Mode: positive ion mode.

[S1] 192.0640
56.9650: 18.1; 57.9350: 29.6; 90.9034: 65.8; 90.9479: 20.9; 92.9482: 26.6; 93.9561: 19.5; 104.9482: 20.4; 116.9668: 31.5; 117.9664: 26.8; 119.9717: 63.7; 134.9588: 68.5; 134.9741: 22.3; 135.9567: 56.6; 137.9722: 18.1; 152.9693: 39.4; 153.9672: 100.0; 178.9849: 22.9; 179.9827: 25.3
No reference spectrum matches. Formula: undetermined. Collision energy 60.

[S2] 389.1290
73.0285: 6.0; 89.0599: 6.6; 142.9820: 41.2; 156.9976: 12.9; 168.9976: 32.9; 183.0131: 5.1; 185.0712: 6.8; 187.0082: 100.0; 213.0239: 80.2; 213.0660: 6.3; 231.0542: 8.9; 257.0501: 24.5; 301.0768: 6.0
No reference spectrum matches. Formula: undetermined. Small ions: 89.0599 C4H9O2+, 73.0285 C3H5O2+. Collision energy 40.

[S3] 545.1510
117.0334: 5.8 C8H5O+; 135.0439: 4.8 C8H7O2+; 149.0600: 4.6 C9H9O2+; 162.0312: 5.2; 163.0393: 15.3 C9H7O3+; 177.0547: 100.0 C10H9O3+
Best ion formula, uncertain: C23H29O15+. Collision energy 50.

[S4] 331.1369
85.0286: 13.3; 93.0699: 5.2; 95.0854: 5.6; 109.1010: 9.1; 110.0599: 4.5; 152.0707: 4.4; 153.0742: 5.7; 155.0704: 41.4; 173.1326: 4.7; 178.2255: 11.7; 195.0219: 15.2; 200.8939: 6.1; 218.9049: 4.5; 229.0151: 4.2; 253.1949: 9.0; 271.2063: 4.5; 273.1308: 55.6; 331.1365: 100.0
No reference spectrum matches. Candidate ion formulas, none certain: C19H23O3S+ 0.21; C13H24NaO8+ 0.10. Small ions: 173.1326 C13H17+, 155.0704 C8H11O3+, 152.0707 C8H10NO2+, 110.0599 C6H8NO+, 109.1010 C8H13+, 95.0854 C7H11+, 93.0699 C7H9+, 85.0286 C4H5O2+. Collision energy 40.

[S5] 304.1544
85.0282: 5.8 C4H5O2+; 182.1174: 70.8 C10H16NO2+ (piece *C1CC2CCC(C1C(=O)OC)N2C); 183.1208: 4.4; 304.1544: 100.0 C17H22NO4+ precursor
Likely Cocaine, COC(=O)C1C(OC(=O)c2ccccc2)CC2CCC1N2C (C17H21NO4, [M+H]+). Collision energy 20.
Structure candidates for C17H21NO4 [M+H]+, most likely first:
- Cocaine, COC(=O)C1C(OC(=O)c2ccccc2)CC2CCC1N2C: 87%
- not listed: 13%

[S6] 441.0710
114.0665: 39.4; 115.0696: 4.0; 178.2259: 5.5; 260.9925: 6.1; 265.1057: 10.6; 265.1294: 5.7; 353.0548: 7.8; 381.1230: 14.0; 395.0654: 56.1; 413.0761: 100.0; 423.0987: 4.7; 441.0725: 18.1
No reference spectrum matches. Formula: undetermined. Precursor loses CO to 413.0761, CH2O2 to 395.0654. Small ions: 114.0665 C4H8N3O+. Collision energy 10.

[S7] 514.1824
265.0973: 11.5 C16H13N2O2+; 266.1052: 12.8 C16H14N2O2+•; 293.0922: 20.2 C17H13N2O3+; 338.1500: 100.0 C19H20N3O3+
Best ion formula, uncertain: C25H28N3O9+. Collision energy 50.

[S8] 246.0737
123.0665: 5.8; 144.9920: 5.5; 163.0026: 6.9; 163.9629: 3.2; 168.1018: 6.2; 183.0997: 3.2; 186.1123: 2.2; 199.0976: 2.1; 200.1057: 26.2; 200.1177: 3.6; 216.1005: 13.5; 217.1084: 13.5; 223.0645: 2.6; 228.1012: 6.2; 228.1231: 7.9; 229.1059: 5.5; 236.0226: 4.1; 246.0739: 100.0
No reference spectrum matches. Formula: undetermined. Small ions: 123.0665 C5H7N4+. Collision energy 20.

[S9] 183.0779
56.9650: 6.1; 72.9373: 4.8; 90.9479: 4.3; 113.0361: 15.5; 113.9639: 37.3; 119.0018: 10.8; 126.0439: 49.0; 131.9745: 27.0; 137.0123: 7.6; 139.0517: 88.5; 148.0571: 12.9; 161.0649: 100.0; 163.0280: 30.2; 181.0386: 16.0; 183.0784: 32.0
Best ion formula, uncertain: C6H16O4P+. This spectrum alone may not be enough to confirm it. Some main peaks are unassigned, so the spectrum may be mixed. Collision energy 30.

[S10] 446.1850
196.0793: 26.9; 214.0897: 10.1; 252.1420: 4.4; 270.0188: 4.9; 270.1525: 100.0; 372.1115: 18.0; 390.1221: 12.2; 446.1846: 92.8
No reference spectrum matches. Candidate ion formulas, none certain: C20H32NO8S+ 0.51. Under C20H32NO8S+: main product ions: 390.1221 C16H24NO8S+, 372.1115 C16H22NO7S+, 270.1525 C14H24NO2S+, 252.1420 C14H22NOS+, 214.0897 C10H16NO2S+, 196.0793 C10H14NOS+. Precursor loses C4H8 to 390.1221, C6H8O6 to 270.1525. Collision energy 20.

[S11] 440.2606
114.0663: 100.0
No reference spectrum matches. Candidate ion formulas, none certain: C18H38N3O9+ 0.13. Small ions: 114.0663 C4H8N3O+. Collision energy 60.

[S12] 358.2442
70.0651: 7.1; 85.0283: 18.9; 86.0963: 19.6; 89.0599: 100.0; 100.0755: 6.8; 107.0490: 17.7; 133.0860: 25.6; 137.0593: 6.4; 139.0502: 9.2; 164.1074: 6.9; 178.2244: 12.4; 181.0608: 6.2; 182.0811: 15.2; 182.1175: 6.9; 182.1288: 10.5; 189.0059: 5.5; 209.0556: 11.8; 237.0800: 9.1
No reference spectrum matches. Formula: undetermined. Small ions: 139.0502 C6H7N2O2+, 133.0860 C6H13O3+, 107.0490 C7H7O+, 100.0755 C5H10NO+, 89.0599 C4H9O2+, 86.0963 C5H12N+, 85.0283 C4H5O2+, 70.0651 C4H8N+. Collision energy 40.

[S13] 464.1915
213.0904: 100.0 C14H13O2+; 214.0938: 9.3
Best ion formula, uncertain: C21H31NNaO9+. Another ion of the same compound would help confirm this. Collision energy 25.

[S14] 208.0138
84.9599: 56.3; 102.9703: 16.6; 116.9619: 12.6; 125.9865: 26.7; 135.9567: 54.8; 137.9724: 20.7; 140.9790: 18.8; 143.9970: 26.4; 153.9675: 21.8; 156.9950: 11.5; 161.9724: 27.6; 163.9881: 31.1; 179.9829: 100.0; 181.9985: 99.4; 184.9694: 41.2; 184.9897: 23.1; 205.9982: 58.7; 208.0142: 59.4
Reads as inorganic or metal-containing ion. Collision energy 20.

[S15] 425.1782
199.0206: 0.6; 249.1097: 2.6 C12H18NaO4+; 249.1456: 13.3 C13H22NaO3+; 384.0227: 0.7; 425.1779: 100.0 C19H30NaO9+ precursor
C19H30NaO9+; most likely C19H30O9 as [M+Na]+. No structure assigned. Collision energy 10.

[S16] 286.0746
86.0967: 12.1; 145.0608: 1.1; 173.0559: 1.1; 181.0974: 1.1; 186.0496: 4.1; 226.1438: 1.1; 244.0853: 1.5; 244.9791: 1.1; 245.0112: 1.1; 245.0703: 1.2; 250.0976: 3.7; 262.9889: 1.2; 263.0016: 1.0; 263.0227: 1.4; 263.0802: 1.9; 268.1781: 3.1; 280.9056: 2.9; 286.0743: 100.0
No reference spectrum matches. Formula: undetermined. Precursor loses HCl to 250.0976. Small ions: 86.0967 C5H12N+. Collision energy 20.

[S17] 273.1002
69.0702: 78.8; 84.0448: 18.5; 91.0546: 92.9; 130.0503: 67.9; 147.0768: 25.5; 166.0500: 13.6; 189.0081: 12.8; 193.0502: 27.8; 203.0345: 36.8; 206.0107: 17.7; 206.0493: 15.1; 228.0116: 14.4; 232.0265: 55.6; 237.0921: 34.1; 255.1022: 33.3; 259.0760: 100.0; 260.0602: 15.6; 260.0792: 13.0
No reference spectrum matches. Formula: undetermined. Small ions: 147.0768 C5H11N2O3+, 130.0503 C5H8NO3+, 91.0546 C7H7+, 84.0448 C4H6NO+, 69.0702 C5H9+. Collision energy 25.

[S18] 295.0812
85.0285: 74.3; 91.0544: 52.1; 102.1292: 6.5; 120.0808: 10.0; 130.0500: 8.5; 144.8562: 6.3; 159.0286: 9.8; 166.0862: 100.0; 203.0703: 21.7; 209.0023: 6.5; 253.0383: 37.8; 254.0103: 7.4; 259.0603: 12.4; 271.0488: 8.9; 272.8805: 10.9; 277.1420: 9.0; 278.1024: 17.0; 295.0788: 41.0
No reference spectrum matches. Formula: undetermined. Precursor loses 2 H2O to 259.0603. Small ions: 130.0500 C5H8NO3+, 120.0808 C8H10N+, 91.0544 C7H7+, 85.0285 C4H5O2+. Collision energy 10.

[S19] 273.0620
62.0600: 0.8; 202.0613: 1.1 C10H8N3O2+ (loss of C2HNO2); 230.0563: 0.6 C11H8N3O3+ (loss of HNCO); 246.0512: 2.5 C11H8N3O4+ (loss of HCN); 273.0621: 100.0 C12H9N4O4+ precursor
C12H9N4O4+; most likely C12H8N4O4 as [M+H]+. No structure assigned. This scan alone may not settle the call. Collision energy 20.
Structure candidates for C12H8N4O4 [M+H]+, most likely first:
- 7-methyl-2,4-dioxo-1H-benzo[g]pteridine-8-carboxylic acid, Cc1cc2nc3c(=O)[nH]c(=O)[nH]c3nc2cc1C(=O)O: 17%
- 8-methyl-2,4-dioxo-1H-benzo[g]pteridine-7-carboxylic acid, Cc1cc2nc3[nH]c(=O)[nH]c(=O)c3nc2cc1C(=O)O: 14%
- 10-methyl-2,4-dioxobenzo[g]pteridine-7-carboxylic acid, Cn1c2nc(=O)[nH]c(=O)c-2nc2cc(C(=O)O)ccc21: 13%
- 4-(2,6-dioxo-3,5-dihydropurin-8-yl)benzoic acid, O=C1NC(=O)C2N=C(c3ccc(C(=O)O)cc3)N=C2N1: 3%
- not listed: 53%

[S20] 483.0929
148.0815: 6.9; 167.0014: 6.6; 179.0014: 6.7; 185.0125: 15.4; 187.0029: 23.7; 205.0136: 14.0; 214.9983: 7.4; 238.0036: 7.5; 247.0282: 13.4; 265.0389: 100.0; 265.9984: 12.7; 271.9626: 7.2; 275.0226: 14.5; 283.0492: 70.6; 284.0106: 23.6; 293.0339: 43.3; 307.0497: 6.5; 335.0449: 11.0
Reads as metal adduct ion. Collision energy 40.

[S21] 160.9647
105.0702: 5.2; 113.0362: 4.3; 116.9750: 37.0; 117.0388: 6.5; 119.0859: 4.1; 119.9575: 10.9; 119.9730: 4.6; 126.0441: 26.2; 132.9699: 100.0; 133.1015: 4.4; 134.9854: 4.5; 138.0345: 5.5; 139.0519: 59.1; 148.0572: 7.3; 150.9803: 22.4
Reads as inorganic or metal-containing ion. Collision energy 20.

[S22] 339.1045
55.0178: 6.2 C3H3O+; 56.9648: 7.0; 71.0857: 17.7 C5H11+; 74.0061: 11.5 C2H4NS+; 74.0238: 18.7 C2H4NO2+; 110.0599: 5.9 C6H8NO+; 120.0114: 15.7 C3H6NO2S+; 120.9956: 16.3 C3H5O3S+; 121.0648: 8.7 C8H9O+; 122.0271: 7.3 C3H8NO2S+; 124.1122: 22.1 C8H14N+; 134.0965: 21.4 C9H12N+; 221.1043: 6.9; 222.1108: 14.7; 265.0973: 20.9; 266.1006: 100.0; 267.1083: 17.7 C11H23O3S2+ (loss of CN2O2); 294.0956: 14.6
Tentatively CCCCCC(=O)NC(CSSCC(N)C(=O)O)C(=O)O (C12H22N2O5S2, [M+H]+). This scan alone may not settle the call. Collision energy 60.
Structure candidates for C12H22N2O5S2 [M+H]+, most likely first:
- CCCCCC(=O)NC(CSSCC(N)C(=O)O)C(=O)O: 58%
- not listed: 42%

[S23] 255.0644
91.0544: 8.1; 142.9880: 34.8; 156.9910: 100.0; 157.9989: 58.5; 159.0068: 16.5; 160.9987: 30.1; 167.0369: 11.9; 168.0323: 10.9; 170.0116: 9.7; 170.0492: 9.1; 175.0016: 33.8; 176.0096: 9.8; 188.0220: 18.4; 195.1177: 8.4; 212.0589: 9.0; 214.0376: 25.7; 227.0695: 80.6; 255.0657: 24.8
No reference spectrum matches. Candidate ion formulas, none certain: C10H12ClN4O2+ 0.69; C9H12N4O3P+ 0.18. The first would be C10H11ClN4O2 as [M+H]+. Under C10H12ClN4O2+: fragment formulas: 227.0695 C9H12ClN4O+, 214.0376 C8H9ClN3O2+, 212.0589 C9H11ClN3O+, 188.0220 C6H7ClN3O2+, 175.0016 C4H4ClN4O2+, 170.0116 C6H5ClN3O+, 168.0323 C7H7ClN3+, 167.0369 C8H8ClN2+, 159.0068 C4H4ClN4O+, 156.9910 C4H2ClN4O+, 91.0544 C7H7+. Precursor loses CO to 227.0695. Collision energy 25.

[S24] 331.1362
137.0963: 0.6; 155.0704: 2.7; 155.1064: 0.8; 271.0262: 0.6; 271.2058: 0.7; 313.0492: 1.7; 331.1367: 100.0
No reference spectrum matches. Formula: undetermined. Small ions: 155.0704 C8H11O3+, 137.0963 C9H13O+. Collision energy 10.

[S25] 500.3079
330.2020: 6.2 C15H28N3O5+; 353.2541: 4.1 C17H37O7+; 381.2494: 16.9 C19H33N4O4+; 382.2528: 2.2; 482.2976: 1.5 C23H40N5O6+ (loss of H2O); 500.3075: 100.0 C23H42N5O7+ precursor
C23H42N5O7+; most likely C23H41N5O7 as [M+H]+. No structure assigned. This scan alone may not settle the call. Collision energy 10.

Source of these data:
Study organism: Homo sapiens
Title: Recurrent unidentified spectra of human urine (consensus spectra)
